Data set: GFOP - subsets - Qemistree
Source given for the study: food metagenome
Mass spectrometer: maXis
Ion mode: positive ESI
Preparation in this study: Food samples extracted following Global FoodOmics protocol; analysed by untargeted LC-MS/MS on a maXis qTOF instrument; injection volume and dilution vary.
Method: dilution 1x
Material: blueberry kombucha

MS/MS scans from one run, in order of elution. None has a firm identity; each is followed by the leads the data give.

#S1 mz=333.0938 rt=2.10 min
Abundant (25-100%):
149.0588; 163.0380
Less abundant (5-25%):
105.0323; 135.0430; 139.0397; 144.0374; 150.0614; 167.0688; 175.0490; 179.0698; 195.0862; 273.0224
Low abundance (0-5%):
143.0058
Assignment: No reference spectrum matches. No confident formula.

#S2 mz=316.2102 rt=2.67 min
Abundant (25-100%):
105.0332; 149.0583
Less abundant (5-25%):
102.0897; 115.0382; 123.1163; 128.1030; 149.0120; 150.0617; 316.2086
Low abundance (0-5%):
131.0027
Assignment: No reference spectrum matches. No confident formula. Low-mass fragments fit 123.1163 C9H15+, 115.0382 C5H7O3+.

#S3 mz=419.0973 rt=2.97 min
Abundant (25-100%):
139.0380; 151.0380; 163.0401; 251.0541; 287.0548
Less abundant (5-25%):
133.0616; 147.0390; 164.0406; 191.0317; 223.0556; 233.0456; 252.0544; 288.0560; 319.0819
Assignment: Best ion formula, uncertain: C20H19O10+. Estimated probability 0.56.
Peaks: m/z 139.0380 C7H7O3+ | m/z 151.0380 C8H7O3+ | m/z 191.0317 C10H7O4+ | m/z 251.0541 C12H11O6+ | m/z 287.0548 C15H11O6+

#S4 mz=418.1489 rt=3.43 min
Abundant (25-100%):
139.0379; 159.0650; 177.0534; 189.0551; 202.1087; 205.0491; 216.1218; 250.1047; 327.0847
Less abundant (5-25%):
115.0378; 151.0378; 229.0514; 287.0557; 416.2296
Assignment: Likely CCN1C(=O)CCC1c1c(O)cc(O)c2c1OC(c1cc(O)c(O)c(O)c1)C(O)C2 or a close isomer (C21H23NO8, [M+H]+). Likely class: Flavonoids. Estimated probability 0.85.
Peaks: m/z 115.0378 C5H7O3+ | m/z 139.0379 C7H7O3+ | m/z 151.0378 C8H7O3+ | m/z 159.0650 C7H11O4+ | m/z 177.0534 C10H9O3+ | m/z 205.0491 C11H9O4+ | m/z 216.1218 C10H18NO4+ | m/z 250.1047 C13H16NO4+ | m/z 327.0847 C18H15O6+ (C3H9NO2 lost)
Candidates for C21H23NO8 [M+H]+, with the chance of each: CCN1C(=O)CCC1c1c(O)cc(O)c2c1OC(c1cc(O)c(O)c(O)c1)C(O)C2: 30% | not listed: 70%

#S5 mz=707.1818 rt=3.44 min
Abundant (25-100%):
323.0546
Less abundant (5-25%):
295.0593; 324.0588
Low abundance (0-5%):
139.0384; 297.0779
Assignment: Best ion formula, uncertain: C32H35O18+. Estimated probability 0.80.
Peaks: m/z 295.0593 C17H11O5+ | m/z 323.0546 C18H11O6+

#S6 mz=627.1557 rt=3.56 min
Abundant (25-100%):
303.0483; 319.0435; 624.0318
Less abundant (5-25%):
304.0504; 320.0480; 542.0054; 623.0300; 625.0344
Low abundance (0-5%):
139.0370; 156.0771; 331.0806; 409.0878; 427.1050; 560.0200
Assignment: Composition C27H31O17+; not identified further. Some main peaks are unassigned, so the spectrum may be mixed.

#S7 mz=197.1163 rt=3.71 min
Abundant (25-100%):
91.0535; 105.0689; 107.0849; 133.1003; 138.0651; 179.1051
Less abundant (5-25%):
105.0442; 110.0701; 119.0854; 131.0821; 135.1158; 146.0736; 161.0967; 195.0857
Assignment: [M+H]+ of C11H16O3, probably Loliolide, CC1(C)CC(O)CC2(C)OC(=O)C=C12. Estimated probability 0.85.
Peaks: m/z 91.0535 C7H7+ | m/z 105.0689 C8H9+ (C3H8O3 lost) | m/z 107.0849 C8H11+ (C3H6O3 lost) | m/z 119.0854 C9H11+ (C2H6O3 lost) | m/z 133.1003 C10H13+ (CH2O2 + H2O lost) | m/z 135.1158 C10H15+ (CH2O3 lost) | m/z 179.1051 C11H15O2+ (H2O lost)
Candidates for C11H16O3 [M+H]+, with the chance of each: Loliolide, CC1(C)CC(O)CC2(C)OC(=O)C=C12: 85% | not listed: 15%

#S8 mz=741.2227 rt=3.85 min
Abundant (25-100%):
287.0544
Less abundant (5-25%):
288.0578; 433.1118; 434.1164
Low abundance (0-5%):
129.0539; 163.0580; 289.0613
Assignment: Tentatively CC1OC(Oc2c(-c3ccc(O)cc3)oc3cc(OC4OC(CO)C(O)C(O)C4OC4OC(C)C(O)C(O)C4O)cc(O)c3c2=O)C(O)C(O)C1O or a related isomer (C33H40O19, [M+H]+). Likely class: Flavonoids. Estimated probability 0.53.
Peaks: m/z 129.0539 C6H9O3+ | m/z 287.0544 C15H11O6+ | m/z 433.1118 C21H21O10+
Candidates for C33H40O19 [M+H]+, with the chance of each: CC1OC(Oc2cc(O)c3c(=O)c(OC4OC(C)C(O)C(O)C4OC4OC(CO)C(O)C(O)C4O)c(-c4ccc(O)cc4)oc3c2)C(O)C(O)C1O: 13% | CC1OC(Oc2cc(O)c3c(=O)c(OC4OC(C)C(OC5OC(CO)C(O)C(O)C5O)C(O)C4O)c(-c4ccc(O)cc4)oc3c2)C(O)C(O)C1O: 13% | Kaempferol-3-Glucoside-2''-Rhamnoside-7-Rhamnoside, CC1OC(Oc2cc(O)c3c(=O)c(OC4OC(CO)C(O)C(O)C4OC4OC(C)C(O)C(O)C4O)c(-c4ccc(O)cc4)oc3c2)C(O)C(O)C1O: 8% | CC1OC(Oc2c(-c3ccc(O)cc3)oc3cc(OC4OC(CO)C(O)C(O)C4OC4OC(C)C(O)C(O)C4O)cc(O)c3c2=O)C(O)C(O)C1O: 8% | not listed: 58%

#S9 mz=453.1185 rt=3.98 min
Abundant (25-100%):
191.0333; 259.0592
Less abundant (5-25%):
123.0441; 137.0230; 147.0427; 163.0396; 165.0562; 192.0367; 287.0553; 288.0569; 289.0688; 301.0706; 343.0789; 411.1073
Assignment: Tentatively Cinchonain-Ib, O=C1CC(c2ccc(O)c(O)c2)c2c(cc(O)c3c2OC(c2ccc(O)c(O)c2)C(O)C3)O1 (C24H20O9, [M+H]+). Likely class: Flavonoids. Estimated probability 0.65.
Peaks: m/z 123.0441 C7H7O2+ | m/z 137.0230 C7H5O3+ | m/z 147.0427 C9H7O2+ | m/z 191.0333 C10H7O4+ | m/z 259.0592 C14H11O5+ | m/z 287.0553 C15H11O6+ | m/z 289.0688 C15H13O6+ | m/z 301.0706 C16H13O6+ | m/z 343.0789 C18H15O7+ | m/z 411.1073 C22H19O8+ (C2H2O lost)
Candidates for C24H20O9 [M+H]+, with the chance of each: Cinchonain-Ib, O=C1CC(c2ccc(O)c(O)c2)c2c(cc(O)c3c2OC(c2ccc(O)c(O)c2)C(O)C3)O1: 65% | cinchonain Id, O=C1CC(c2ccc(O)c(O)c2)c2c(O)cc3c(c2O1)CC(O)C(c1ccc(O)c(O)c1)O3: 5% | O=C1CC(c2ccc(O)c(O)c2)c2c(cc3c(c2O)CC(O)C(c2ccc(O)c(O)c2)O3)O1: 4% | not listed: 26%

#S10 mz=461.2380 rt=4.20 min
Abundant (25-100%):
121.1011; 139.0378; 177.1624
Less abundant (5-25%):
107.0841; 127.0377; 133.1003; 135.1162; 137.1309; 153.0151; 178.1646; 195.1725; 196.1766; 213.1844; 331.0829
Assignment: Ion C22H37O10+, likely [M+H]+ of C22H36O10; structure open. Estimated probability 0.70.
Peaks: m/z 107.0841 C8H11+ | m/z 121.1011 C9H13+ | m/z 127.0377 C6H7O3+ | m/z 133.1003 C10H13+ | m/z 135.1162 C10H15+ | m/z 137.1309 C10H17+ | m/z 139.0378 C7H7O3+ | m/z 177.1624 C13H21+ | m/z 195.1725 C13H23O+ | m/z 213.1844 C13H25O2+

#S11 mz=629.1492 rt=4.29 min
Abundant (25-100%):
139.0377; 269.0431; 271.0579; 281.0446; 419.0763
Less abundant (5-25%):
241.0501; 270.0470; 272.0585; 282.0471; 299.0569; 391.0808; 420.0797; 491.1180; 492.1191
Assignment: Tentatively O=C(C=Cc1cc(O)c(O)c2c(=O)c(O)cc(C3Oc4cc(O)cc(O)c4CC3O)cc12)OC1CC(O)(C(=O)O)CC(O)C1O or a related isomer (C30H28O15, [M+H]+). Estimated probability 0.50.
Peaks: m/z 139.0377 C7H7O3+ | m/z 269.0431 C15H9O5+ | m/z 271.0579 C15H11O5+ | m/z 281.0446 C16H9O5+ | m/z 299.0569 C9H15O11+ | m/z 391.0808 C22H15O7+ | m/z 491.1180 C23H23O12+
Candidates for C30H28O15 [M+H]+, with the chance of each: O=C(C=Cc1cc(O)c(O)c2c(=O)c(O)cc(C3Oc4cc(O)cc(O)c4CC3O)cc12)OC1CC(O)(C(=O)O)CC(O)C1O: 21% | not listed: 79%

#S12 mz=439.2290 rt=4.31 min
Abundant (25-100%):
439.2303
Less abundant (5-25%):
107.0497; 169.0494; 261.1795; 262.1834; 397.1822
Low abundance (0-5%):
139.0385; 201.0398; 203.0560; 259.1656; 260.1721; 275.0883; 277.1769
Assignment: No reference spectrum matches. No confident formula. Precursor loses C3H6 to 397.1822, C6H10O5 to 277.1769, C6H12O6 to 259.1656. Low-mass fragments fit 107.0497 C7H7O+.

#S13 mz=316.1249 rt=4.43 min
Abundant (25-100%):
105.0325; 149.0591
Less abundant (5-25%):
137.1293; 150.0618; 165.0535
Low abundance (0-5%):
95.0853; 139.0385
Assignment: Tentatively Diethylene glycol dibenzoate, O=C(OCCOCCOC(=O)c1ccccc1)c1ccccc1 (C18H18O5, [M+H]+). What was isolated is the M+1 isotope of that ion. Estimated probability 0.61.

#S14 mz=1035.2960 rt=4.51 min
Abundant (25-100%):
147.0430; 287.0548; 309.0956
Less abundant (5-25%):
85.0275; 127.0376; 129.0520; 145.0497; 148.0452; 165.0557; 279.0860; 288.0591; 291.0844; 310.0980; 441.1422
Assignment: Tentatively CC1OC(OCC2OC(Oc3c(-c4ccc(O)cc4)oc4cc(O)cc(O)c4c3=O)C(OC(=O)C=Cc3ccc(O)cc3)C(OC3OCC(O)C(O)C3O)C2O)C(O)C(OC2OC(CO)C(O)C(O)C2O)C1O or a related isomer (C47H54O26, [M+H]+). Likely class: Flavonoids. Estimated probability 0.53.
Peaks: m/z 85.0275 C4H5O2+ | m/z 127.0376 C6H7O3+ | m/z 145.0497 C6H9O4+ | m/z 147.0430 C9H7O2+ | m/z 279.0860 C14H15O6+ | m/z 287.0548 C15H11O6+ | m/z 291.0844 C15H15O6+ | m/z 309.0956 C15H17O7+
Candidates for C47H54O26 [M+H]+, with the chance of each: CC1OC(OCC2OC(Oc3c(-c4ccc(O)cc4)oc4cc(O)cc(O)c4c3=O)C(OC(=O)C=Cc3ccc(O)cc3)C(OC3OCC(O)C(O)C3O)C2O)C(O)C(OC2OC(CO)C(O)C(O)C2O)C1O: 40% | CC1OC(OCC2OC(Oc3c(-c4ccc(O)cc4)oc4cc(O)cc(O)c4c3=O)C(OC(=O)C=Cc3ccc(O)cc3)C(OC3OC(CO)C(O)C(O)C3O)C2O)C(O)C(OC2OCC(O)C(O)C2O)C1O (in silico): 4% | not listed: 56%

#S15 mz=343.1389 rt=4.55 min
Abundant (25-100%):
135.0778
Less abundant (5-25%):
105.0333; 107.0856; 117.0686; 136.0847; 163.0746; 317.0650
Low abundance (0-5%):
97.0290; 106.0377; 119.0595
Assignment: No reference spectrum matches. Tentative formulas, best first: C17H19N4O4+ 0.46. Precursor loses C6H12O6 to 163.0746. Low-mass fragments fit 107.0856 C8H11+.

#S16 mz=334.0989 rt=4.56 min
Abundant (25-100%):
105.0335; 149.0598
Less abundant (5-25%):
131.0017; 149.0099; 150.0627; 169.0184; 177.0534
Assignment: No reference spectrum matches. No confident formula.

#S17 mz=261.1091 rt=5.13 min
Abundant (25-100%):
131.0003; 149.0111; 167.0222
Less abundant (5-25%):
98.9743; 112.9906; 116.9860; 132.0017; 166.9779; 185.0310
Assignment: Probably not a sample metabolite as such: calcium adduct ion, CaC7H22N2O4Na+. Estimated probability 0.60.

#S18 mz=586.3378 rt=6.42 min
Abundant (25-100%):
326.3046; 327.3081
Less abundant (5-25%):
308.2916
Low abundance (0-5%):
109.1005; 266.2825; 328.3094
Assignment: A weak lead: PI-Cer 20:0;O2, C26H52NO11P, [M+H]+. Estimated probability 0.92.
Peaks: m/z 308.2916 C20H38NO+ | m/z 326.3046 C20H40NO2+

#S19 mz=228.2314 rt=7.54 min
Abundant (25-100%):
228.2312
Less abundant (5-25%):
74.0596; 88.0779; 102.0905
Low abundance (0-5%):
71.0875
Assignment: Composition C14H30NO+; not identified further. Likely class: Fatty Acyls. Estimated probability 1.00.
Peaks: m/z 74.0596 C3H8NO+ | m/z 102.0905 C5H12NO+ | m/z 228.2312 C14H30NO+ precursor

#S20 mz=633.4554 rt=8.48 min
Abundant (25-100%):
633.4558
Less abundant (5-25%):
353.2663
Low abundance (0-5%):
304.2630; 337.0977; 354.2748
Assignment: Best ion formula, uncertain: C32H66NaO10+. Another ion of the same compound would help confirm this.

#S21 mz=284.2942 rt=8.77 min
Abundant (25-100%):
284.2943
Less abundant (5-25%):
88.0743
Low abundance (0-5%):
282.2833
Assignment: Composition C18H38NO+; not identified further. Estimated probability 1.00.
Peaks: m/z 88.0743 C4H10NO+ | m/z 284.2943 C18H38NO+ precursor

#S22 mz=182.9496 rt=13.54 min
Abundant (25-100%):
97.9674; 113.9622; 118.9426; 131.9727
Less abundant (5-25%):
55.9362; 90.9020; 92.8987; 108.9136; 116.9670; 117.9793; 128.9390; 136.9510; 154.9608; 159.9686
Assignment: Likely inorganic or metal-containing ion. Estimated probability 0.80.
